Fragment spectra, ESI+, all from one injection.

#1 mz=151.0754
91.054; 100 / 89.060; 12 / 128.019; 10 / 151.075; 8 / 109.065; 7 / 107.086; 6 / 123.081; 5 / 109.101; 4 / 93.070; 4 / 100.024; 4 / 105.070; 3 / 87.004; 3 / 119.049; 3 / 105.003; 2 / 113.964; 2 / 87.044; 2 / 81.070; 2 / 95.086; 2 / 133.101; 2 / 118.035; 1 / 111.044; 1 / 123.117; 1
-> C9H11O2+; most likely C9H10O2 as [M+H]+. No structure assigned. It comes off at 156 s.
Fragment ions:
- 151.075 C9H11O2+ (precursor)
- 123.081 C8H11O+ (loss of CO)
- 109.065 C7H9O+ (loss of C2H2O)
- 107.086 C8H11+ (loss of CO2)
- 93.070 C7H9+ (loss of C2H2O2)
- 91.054 C7H7+ (loss of C2H4O2)
Ranked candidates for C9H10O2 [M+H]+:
- Methyl phenylacetate, COC(=O)Cc1ccccc1: 0.09
- M-tolyl acetate, CC(=O)Oc1cccc(C)c1: 0.06
- 2-Methoxyacetophenone, COCC(=O)c1ccccc1: 0.05
- not listed: 0.80

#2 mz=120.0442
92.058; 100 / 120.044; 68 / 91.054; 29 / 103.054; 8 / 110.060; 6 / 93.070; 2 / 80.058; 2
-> Ion formula probably C7H6NO+. It comes off at 172 s.

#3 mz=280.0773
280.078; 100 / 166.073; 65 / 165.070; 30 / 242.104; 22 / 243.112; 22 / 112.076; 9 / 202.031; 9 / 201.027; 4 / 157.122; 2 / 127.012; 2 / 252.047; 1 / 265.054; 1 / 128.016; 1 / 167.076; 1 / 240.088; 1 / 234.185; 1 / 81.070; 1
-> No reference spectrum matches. Formula: undetermined. Mass differences fit C6H6 to 202.031. Low-mass fragments fit 112.076 C6H10NO+. It comes off at 221 s.

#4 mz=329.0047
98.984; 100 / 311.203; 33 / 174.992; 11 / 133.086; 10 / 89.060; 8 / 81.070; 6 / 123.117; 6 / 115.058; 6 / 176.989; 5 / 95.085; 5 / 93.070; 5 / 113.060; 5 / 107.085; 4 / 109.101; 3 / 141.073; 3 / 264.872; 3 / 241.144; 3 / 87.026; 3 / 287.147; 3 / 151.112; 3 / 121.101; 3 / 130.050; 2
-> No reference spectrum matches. Formula: undetermined. Low-mass fragments fit 123.117 C9H15+, 89.060 C4H9O2+, 81.070 C6H9+. It comes off at 255 s.

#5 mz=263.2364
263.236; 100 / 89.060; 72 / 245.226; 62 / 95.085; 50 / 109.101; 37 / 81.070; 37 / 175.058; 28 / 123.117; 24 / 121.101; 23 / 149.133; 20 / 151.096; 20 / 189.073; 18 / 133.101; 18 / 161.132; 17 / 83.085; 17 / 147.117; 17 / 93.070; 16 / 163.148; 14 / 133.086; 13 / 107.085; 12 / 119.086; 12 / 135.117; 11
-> Ion formula probably C18H31O+. It comes off at 263 s.
Fragment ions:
- 263.236 C18H31O+ (precursor)
- 245.226 C18H29+ (loss of H2O)
- 163.148 C12H19+
- 161.132 C12H17+
- 149.133 C11H17+
- 147.117 C11H15+
- 135.117 C10H15+
- 133.101 C10H13+
- 123.117 C9H15+
- 121.101 C9H13+
- 119.086 C9H11+
- 109.101 C8H13+
- 107.085 C8H11+
- 95.085 C7H11+
- 93.070 C7H9+
- 83.085 C6H11+
- 81.070 C6H9+

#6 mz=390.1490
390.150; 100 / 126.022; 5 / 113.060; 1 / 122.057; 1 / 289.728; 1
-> Ion formula probably C22H25NNaO2S+. This ion alone may not settle the call. It comes off at 338 s.

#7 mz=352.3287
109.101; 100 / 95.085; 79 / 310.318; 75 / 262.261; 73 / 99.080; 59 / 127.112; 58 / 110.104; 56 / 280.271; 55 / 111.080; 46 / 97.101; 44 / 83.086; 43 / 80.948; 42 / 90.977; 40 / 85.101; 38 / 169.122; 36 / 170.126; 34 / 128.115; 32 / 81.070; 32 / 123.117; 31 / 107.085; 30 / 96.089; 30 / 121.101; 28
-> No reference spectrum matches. Formula: undetermined. Mass differences fit C2H2O to 310.318. Low-mass fragments fit 127.112 C8H15O+, 123.117 C9H15+, 121.101 C9H13+, 111.080 C7H11O+, 109.101 C8H13+, 107.085 C8H11+, 99.080 C6H11O+, 97.101 C7H13+, 95.085 C7H11+, 85.101 C6H13+, 83.086 C6H11+, 81.070 C6H9+. It comes off at 423 s.

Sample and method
Sample origin: Homo sapiens
Instrument: Q Exactive
Study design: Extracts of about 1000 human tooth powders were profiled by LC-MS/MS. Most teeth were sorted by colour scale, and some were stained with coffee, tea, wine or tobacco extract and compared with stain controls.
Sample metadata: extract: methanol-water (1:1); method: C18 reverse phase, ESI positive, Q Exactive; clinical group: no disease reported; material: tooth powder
Project: phase2 1000 teeth
Accession: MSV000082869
